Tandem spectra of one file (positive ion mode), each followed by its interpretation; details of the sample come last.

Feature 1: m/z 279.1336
147.0913 100 C9H11N2+ (piece *n1cnc2cc(C)c(C)cc21)
229.0967 3
233.1303 2
234.1119 2
235.1436 3
247.1076 5 C13H15N2O3+
261.0913 2
261.1234 12 C14H17N2O3+
262.1068 4
279.1343 85 C14H19N2O4+ (precursor)
Assignment: Likely alpha-ribazole, Cc1cc2ncn(C3OC(CO)C(O)C3O)c2cc1C (C14H18N2O4, [M+H]+). RT 2.8 min.
Candidates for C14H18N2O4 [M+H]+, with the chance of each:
- 81% alpha-ribazole, Cc1cc2ncn(C3OC(CO)C(O)C3O)c2cc1C
- 19% something else

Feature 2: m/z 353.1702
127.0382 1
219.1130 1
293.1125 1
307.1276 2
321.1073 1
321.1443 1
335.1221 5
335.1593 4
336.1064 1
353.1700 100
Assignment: Neutral losses: H2O to 335.1593, C2H6O to 307.1276. Low-mass fragments fit 127.0382 C6H7O3+. No formula scored well. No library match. RT 2.7 min.

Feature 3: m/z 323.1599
127.0499 2 C5H7N2O2+
263.1379 2 C14H19N2O3+
273.1228 2 C15H17N2O3+
277.1167 3 C14H17N2O4+
291.0962 2
291.1322 4 C15H19N2O4+
305.1117 8
305.1480 14 C16H21N2O4+
306.0954 2
323.1593 100 C16H23N2O5+ (precursor)
Assignment: Ion formula probably C16H23N2O5+. RT 2.8 min.

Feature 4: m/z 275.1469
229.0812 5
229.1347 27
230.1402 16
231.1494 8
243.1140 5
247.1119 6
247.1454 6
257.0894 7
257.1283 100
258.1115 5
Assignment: Likely calcium adduct ion: CaC11H27N2OS+. RT 3.0 min.

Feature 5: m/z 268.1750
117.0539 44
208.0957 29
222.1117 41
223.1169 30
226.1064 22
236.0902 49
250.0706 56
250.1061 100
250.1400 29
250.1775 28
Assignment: The ion is C11H26NO6+. This scan alone may not settle the call. RT 2.6 min.

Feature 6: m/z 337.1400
190.1070 21 C8H16NO4+
277.1181 8 C14H17N2O4+
291.1327 10 C15H19N2O4+
301.1173 8 C16H17N2O4+
305.1136 17
305.1498 11
319.1290 36 C16H19N2O5+
319.1656 15
320.1133 9
337.1391 100 C16H21N2O6+ (precursor)
Assignment: Ion formula probably C16H21N2O6+. RT 3.1 min.

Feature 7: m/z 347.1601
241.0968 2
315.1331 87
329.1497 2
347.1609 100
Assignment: Neutral losses: CH4O to 315.1331. Candidate ion formulas, none certain: C18H23N2O5+ 0.70; C16H28O6P+ 0.26. Top candidate: [M+H]+ of C18H22N2O5. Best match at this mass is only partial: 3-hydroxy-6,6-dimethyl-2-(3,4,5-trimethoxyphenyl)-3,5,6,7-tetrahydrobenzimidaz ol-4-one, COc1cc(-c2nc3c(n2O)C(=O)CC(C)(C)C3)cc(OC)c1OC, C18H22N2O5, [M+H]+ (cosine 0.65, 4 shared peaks). RT 3.2 min.

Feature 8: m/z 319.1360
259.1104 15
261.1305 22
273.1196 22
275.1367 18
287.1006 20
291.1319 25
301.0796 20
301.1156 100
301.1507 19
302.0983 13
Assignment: Likely calcium adduct ion: CaC12H27N2O3S+. RT 2.7 min.

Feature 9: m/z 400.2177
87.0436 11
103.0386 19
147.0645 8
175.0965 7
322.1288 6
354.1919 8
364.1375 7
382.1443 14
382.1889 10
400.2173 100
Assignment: C16H34NO10+; most likely C16H30O10 as [M+NH4]+. No structure assigned. RT 3.1 min.

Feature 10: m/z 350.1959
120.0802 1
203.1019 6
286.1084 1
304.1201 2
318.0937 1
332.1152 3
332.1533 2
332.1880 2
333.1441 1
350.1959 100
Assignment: Low-mass fragments fit 120.0802 C8H10N+. No formula scored well. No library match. RT 2.7 min.

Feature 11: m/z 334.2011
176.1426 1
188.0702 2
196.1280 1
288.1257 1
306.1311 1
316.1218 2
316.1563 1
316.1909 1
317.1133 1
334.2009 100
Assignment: The ion is C19H28NO4+. This scan alone may not settle the call. RT 3.0 min.

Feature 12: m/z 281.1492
147.0911 3 C9H11N2+
165.1018 2 C9H13N2O+
235.0741 1
235.1105 1
249.0931 2
249.1204 1
263.1031 5
263.1380 7 C14H19N2O3+
264.1219 1 C14H18NO4+
281.1488 100 C14H21N2O4+ (precursor)
Assignment: Ion formula probably C14H21N2O4+. RT 2.4 min.

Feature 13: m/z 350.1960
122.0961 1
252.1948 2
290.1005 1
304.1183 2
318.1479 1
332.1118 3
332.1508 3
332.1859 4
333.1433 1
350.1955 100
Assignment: Low-mass fragments fit 122.0961 C8H12N+. No formula scored well. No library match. RT 3.1 min.

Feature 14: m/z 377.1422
303.1057 1 C13H19O8+
319.1355 11 C12H24NaO8+
359.1602 1
377.1411 100 C14H26NaO10+ (precursor)
Assignment: Ion formula probably C14H26NaO10+. RT 3.1 min.

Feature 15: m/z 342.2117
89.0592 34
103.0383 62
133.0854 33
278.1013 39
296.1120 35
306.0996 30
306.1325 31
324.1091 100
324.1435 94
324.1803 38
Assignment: Ion formula probably C14H32NO8+. RT 2.7 min.

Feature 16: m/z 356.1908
103.0383 54 C4H7O3+
117.0539 54 C5H9O3+
178.0854 16 C10H12NO2+
224.0907 100 C11H14NO4+
265.1279 22 C11H21O7+
282.1320 39
320.1103 18
338.1208 32
338.1587 39
338.1941 15
Assignment: Ion formula probably C14H30NO9+. This scan alone may not settle the call. RT 2.7 min.

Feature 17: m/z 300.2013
89.0591 81 C4H9O2+
133.0853 100 C6H13O3+
177.1114 29
186.1028 10
187.1069 19
254.1016 10
282.0959 24
282.1292 12
282.1695 17
283.1737 57 C12H27O7+
Assignment: Tentatively Hexaethylene glycol, OCCOCCOCCOCCOCCOCCO or a related isomer (C12H26O7, [M+NH4]+). This scan alone may not settle the call. RT 2.6 min.
Candidates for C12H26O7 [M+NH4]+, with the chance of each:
- 24% Hexaethylene glycol, OCCOCCOCCOCCOCCOCCO
- 76% something else

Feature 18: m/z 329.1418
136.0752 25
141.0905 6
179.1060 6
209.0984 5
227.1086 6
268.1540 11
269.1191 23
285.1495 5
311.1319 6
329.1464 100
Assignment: Neutral losses: C2H4O2 to 269.1191. Low-mass fragments fit 141.0905 C8H13O2+, 136.0752 C8H10NO+. No formula scored well. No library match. RT 3.1 min.

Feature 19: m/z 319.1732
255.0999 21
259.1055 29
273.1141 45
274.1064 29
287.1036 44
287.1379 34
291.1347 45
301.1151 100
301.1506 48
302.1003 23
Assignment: Likely calcium adduct ion: CaC13H31N2O2S+. RT 3.3 min.

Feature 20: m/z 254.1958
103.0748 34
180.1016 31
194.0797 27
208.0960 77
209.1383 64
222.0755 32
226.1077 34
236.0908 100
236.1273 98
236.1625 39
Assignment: Ion formula probably C11H28NO5+. This scan alone may not settle the call. RT 2.6 min.

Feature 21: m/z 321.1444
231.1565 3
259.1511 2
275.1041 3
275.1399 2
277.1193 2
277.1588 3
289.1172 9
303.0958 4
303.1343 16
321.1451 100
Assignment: Ion formula probably C16H21N2O5+. This ion alone may not settle the call. RT 2.4 min.

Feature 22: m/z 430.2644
87.0437 21 C4H7O2+
89.0592 52 C4H9O2+
103.0385 100 C4H7O3+
131.0697 21 C6H11O3+
133.0855 69 C6H13O3+
147.0644 20 C6H11O4+
177.1120 24 C8H17O4+
384.1505 12
412.1445 29
412.1954 16
Assignment: C18H40NO10+; most likely C18H36O10 as [M+NH4]+. No structure assigned. RT 3.3 min.
Candidates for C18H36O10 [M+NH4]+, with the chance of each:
- 35% CCOC(=O)COCCOCCOCCOCCOCCOCCOCCO
- 13% COC(=O)CCOCCOCCOCCOCCOCCOCCOCCO
- 52% something else

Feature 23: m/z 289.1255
99.0437 9 C5H7O2+
231.0682 1
271.1075 2
289.1252 100 C11H22NaO7+ (precursor)
Assignment: C11H22NaO7+; most likely C11H22O7 as [M+Na]+. No structure assigned. This ion alone may not settle the call. RT 3.0 min.

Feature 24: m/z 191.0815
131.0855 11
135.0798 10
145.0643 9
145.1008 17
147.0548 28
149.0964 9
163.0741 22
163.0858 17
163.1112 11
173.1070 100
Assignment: Neutral losses: CO to 163.0858. Low-mass fragments fit 135.0798 C9H11O+. No formula scored well. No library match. RT 3.2 min.

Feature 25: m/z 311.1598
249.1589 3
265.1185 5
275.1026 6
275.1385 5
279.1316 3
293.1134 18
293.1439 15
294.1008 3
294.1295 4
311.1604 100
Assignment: Ion formula probably C15H23N2O5+. This ion alone may not settle the call. RT 2.3 min.

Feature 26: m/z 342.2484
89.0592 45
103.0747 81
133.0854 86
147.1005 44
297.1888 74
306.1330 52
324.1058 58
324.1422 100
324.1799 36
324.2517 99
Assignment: C15H36NO7+; most likely C15H32O7 as [M+NH4]+. No structure assigned. RT 3.3 min.

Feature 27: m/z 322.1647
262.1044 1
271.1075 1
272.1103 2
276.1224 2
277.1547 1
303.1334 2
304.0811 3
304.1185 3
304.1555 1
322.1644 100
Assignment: Ion formula probably C17H24NO5+. This ion alone may not settle the call. RT 2.9 min.

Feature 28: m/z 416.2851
89.0593 76 C4H9O2+
90.0627 4
107.0698 6 C4H11O3+
133.0856 100 C6H13O3+
134.0888 9
177.1118 30 C8H17O4+
283.1743 4 C12H27O7+
327.2002 4 C14H31O8+
371.2267 15 C16H35O9+
372.2299 5
Assignment: C18H42NO9+; most likely C18H38O9 as [M+NH4]+. No structure assigned. RT 3.2 min.
Candidates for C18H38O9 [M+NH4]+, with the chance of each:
- 41% 3,6,9,12,15,18,21,24-octaoxahexacosan-1-ol, CCOCCOCCOCCOCCOCCOCCOCCOCCO
- 59% something else

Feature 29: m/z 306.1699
96.0803 3 C6H10N+
228.1377 1 C15H18NO+
256.1327 4 C16H18NO2+
260.1634 2 C16H22NO2+
274.1431 12 C16H20NO3+
275.1403 6
288.1588 12 C17H22NO3+
289.1186 1
289.1548 10
306.1685 100 C17H24NO4+ (precursor)
Assignment: C17H24NO4+; most likely C17H23NO4 as [M+H]+. No structure assigned. RT 3.2 min.
Candidates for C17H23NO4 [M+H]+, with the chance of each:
- 22% COC1CC=C2CCN3CCCC4(O)COC(=O)C=C4C23C1
- 8% COC1CC=C2CCN3CCCC4(CO)OC(=O)C=C4C23C1
- 70% something else

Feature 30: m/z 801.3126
109.0278 14 C6H5O2+
116.0700 30 C5H10NO2+
127.0384 12 C6H7O3+
134.0805 12 C5H12NO3+
138.0544 100 C7H8NO2+
168.0649 29 C8H10NO3+
186.0754 12 C8H12NO4+
212.0909 32 C10H14NO4+
242.1015 10 C11H16NO5+
246.0963 20 C10H16NO6+
Assignment: Ion formula probably C32H53N2O21+. RT 2.9 min.

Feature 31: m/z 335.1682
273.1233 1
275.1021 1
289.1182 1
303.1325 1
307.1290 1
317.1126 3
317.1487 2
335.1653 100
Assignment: The ion is C13H28NaO8+. This ion alone may not settle the call. RT 2.4 min.

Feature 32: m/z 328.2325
89.0592 72 C4H9O2+
107.0698 5 C4H11O3+
133.0854 100 C6H13O3+
134.0887 6
151.0958 4 C6H15O4+
177.1115 32 C8H17O4+
195.1220 9 C8H19O5+
239.1483 10 C10H23O6+
283.1742 84 C12H27O7+
284.1776 9
Assignment: Tentatively CCOCCOCCOCCOCCOCCOCCO (C14H30O7, [M+NH4]+). RT 2.6 min.
Candidates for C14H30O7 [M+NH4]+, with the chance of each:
- 62% CCOCCOCCOCCOCCOCCOCCO
- 38% something else

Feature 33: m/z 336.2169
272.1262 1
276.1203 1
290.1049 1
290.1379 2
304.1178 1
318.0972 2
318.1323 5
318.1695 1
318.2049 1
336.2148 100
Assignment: Likely calcium adduct ion: CaC13H34N3O4+. RT 3.3 min.

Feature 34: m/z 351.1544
291.1329 4 C15H19N2O4+
301.1175 2 C16H17N2O4+
305.1111 4 C15H17N2O5+
305.1481 3 C16H21N2O4+
315.1316 3 C17H19N2O4+
319.1273 17 C16H19N2O5+
333.1063 8
333.1430 17 C17H21N2O5+
334.1282 3 C17H20NO6+
351.1541 100 C17H23N2O6+ (precursor)
Assignment: Ion formula probably C17H23N2O6+. RT 2.5 min.

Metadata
Source given for the study: environmental samples
Acquired on: LTQ Orbitrap Elite
Sample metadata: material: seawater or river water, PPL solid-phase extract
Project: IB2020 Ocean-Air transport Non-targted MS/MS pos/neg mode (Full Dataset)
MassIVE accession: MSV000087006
